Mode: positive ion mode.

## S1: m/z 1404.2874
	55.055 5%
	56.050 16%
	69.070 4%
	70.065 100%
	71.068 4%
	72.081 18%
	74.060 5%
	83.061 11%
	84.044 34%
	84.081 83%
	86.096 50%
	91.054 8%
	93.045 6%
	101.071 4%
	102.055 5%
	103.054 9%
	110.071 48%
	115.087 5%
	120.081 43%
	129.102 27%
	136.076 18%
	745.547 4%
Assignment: Low-mass fragments fit 136.076 C8H10NO+, 129.102 C6H13N2O+, 120.081 C8H10N+, 115.087 C5H11N2O+, 110.071 C5H8N3+, 103.054 C8H7+, 93.045 C5H5N2+, 91.054 C7H7+, 86.096 C5H12N+, 84.081 C5H10N+, 84.044 C4H6NO+, 83.061 C4H7N2+, 72.081 C4H10N+, 70.065 C4H8N+, 56.050 C3H6N+, 55.055 C4H7+. No formula scored well. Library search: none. Elutes at 7.4 min.

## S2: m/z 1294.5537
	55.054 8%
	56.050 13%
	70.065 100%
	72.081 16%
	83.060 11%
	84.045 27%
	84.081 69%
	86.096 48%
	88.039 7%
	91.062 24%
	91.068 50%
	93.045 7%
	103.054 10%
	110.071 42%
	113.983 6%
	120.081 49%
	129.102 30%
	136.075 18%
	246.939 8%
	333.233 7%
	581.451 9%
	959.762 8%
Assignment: Low-mass fragments fit 136.075 C8H10NO+, 129.102 C6H13N2O+, 120.081 C8H10N+, 110.071 C5H8N3+, 103.054 C8H7+, 93.045 C5H5N2+, 88.039 C3H6NO2+, 86.096 C5H12N+, 84.081 C5H10N+, 84.045 C4H6NO+, 83.060 C4H7N2+, 72.081 C4H10N+, 70.065 C4H8N+, 56.050 C3H6N+, 55.054 C4H7+. No formula scored well. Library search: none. Elutes at 7.5 min.

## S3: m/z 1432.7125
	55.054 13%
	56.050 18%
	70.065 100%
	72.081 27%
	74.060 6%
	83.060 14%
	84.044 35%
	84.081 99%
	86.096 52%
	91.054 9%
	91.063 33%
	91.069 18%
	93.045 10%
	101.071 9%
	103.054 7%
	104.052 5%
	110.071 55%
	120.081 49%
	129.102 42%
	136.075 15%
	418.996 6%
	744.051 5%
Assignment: Low-mass fragments fit 136.075 C8H10NO+, 129.102 C6H13N2O+, 120.081 C8H10N+, 110.071 C5H8N3+, 103.054 C8H7+, 101.071 C4H9N2O+, 93.045 C5H5N2+, 91.054 C7H7+, 86.096 C5H12N+, 84.081 C5H10N+, 84.044 C4H6NO+, 83.060 C4H7N2+, 74.060 C3H8NO+, 72.081 C4H10N+, 70.065 C4H8N+, 56.050 C3H6N+, 55.054 C4H7+. No formula scored well. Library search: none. Elutes at 7.5 min.

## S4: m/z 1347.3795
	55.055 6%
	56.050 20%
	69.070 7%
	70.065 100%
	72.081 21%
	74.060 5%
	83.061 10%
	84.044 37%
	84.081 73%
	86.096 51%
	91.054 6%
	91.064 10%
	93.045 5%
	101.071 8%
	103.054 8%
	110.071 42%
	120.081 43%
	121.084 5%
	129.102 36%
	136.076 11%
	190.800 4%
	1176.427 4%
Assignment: Low-mass fragments fit 136.076 C8H10NO+, 129.102 C6H13N2O+, 120.081 C8H10N+, 110.071 C5H8N3+, 103.054 C8H7+, 101.071 C4H9N2O+, 93.045 C5H5N2+, 91.054 C7H7+, 86.096 C5H12N+, 84.081 C5H10N+, 84.044 C4H6NO+, 83.061 C4H7N2+, 72.081 C4H10N+, 70.065 C4H8N+, 69.070 C5H9+, 56.050 C3H6N+, 55.055 C4H7+. No formula scored well. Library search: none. Elutes at 7.5 min.

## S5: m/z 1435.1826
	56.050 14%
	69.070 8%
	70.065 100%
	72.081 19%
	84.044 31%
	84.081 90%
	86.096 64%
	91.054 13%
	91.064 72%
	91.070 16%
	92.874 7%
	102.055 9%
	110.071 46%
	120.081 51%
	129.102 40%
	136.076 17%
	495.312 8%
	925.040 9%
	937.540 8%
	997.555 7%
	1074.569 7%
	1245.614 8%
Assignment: Low-mass fragments fit 129.102 C6H13N2O+, 120.081 C8H10N+, 110.071 C5H8N3+, 102.055 C4H8NO2+, 91.054 C7H7+, 86.096 C5H12N+, 84.081 C5H10N+, 84.044 C4H6NO+, 72.081 C4H10N+, 70.065 C4H8N+, 69.070 C5H9+, 56.050 C3H6N+. No formula scored well. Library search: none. Elutes at 7.6 min.

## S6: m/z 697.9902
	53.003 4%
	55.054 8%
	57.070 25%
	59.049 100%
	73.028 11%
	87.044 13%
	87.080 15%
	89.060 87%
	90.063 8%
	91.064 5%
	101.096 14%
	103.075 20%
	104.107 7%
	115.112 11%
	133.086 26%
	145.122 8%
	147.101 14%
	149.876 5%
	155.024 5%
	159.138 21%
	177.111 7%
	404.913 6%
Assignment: Low-mass fragments fit 159.138 C9H19O2+, 147.101 C7H15O3+, 145.122 C8H17O2+, 133.086 C6H13O3+, 115.112 C7H15O+, 104.107 C5H14NO+, 103.075 C5H11O2+, 101.096 C6H13O+, 89.060 C4H9O2+, 87.080 C5H11O+, 87.044 C4H7O2+, 73.028 C3H5O2+, 59.049 C3H7O+, 57.070 C4H9+, 55.054 C4H7+. No formula scored well. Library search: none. Elutes at 7.6 min.

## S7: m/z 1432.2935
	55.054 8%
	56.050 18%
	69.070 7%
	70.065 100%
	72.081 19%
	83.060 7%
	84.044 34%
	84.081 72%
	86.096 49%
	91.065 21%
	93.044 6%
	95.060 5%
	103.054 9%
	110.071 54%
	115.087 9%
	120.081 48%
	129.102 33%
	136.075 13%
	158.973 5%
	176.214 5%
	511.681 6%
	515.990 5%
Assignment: Low-mass fragments fit 136.075 C8H10NO+, 129.102 C6H13N2O+, 120.081 C8H10N+, 115.087 C5H11N2O+, 110.071 C5H8N3+, 103.054 C8H7+, 93.044 C5H5N2+, 86.096 C5H12N+, 84.081 C5H10N+, 84.044 C4H6NO+, 83.060 C4H7N2+, 72.081 C4H10N+, 70.065 C4H8N+, 69.070 C5H9+, 56.050 C3H6N+, 55.054 C4H7+. No formula scored well. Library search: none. Elutes at 7.7 min.

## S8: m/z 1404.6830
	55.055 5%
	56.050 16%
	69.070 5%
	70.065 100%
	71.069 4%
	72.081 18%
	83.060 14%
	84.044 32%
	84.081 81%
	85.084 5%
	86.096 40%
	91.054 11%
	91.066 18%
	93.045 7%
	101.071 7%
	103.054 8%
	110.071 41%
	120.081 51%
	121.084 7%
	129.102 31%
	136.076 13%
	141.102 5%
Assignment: Low-mass fragments fit 136.076 C8H10NO+, 129.102 C6H13N2O+, 120.081 C8H10N+, 110.071 C5H8N3+, 103.054 C8H7+, 101.071 C4H9N2O+, 93.045 C5H5N2+, 91.054 C7H7+, 86.096 C5H12N+, 84.081 C5H10N+, 84.044 C4H6NO+, 83.060 C4H7N2+, 72.081 C4H10N+, 70.065 C4H8N+, 69.070 C5H9+, 56.050 C3H6N+, 55.055 C4H7+. No formula scored well. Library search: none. Elutes at 7.7 min.

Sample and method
Organism or sample type: Mus musculus
Acquired on: Q Exactive
Preparation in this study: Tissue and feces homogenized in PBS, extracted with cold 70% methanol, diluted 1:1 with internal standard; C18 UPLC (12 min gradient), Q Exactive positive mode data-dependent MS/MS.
Material: blood serum
Extract: 70% methanol
Genotype: wild type
Project: BAAT knockout mouse metabolome
Accession: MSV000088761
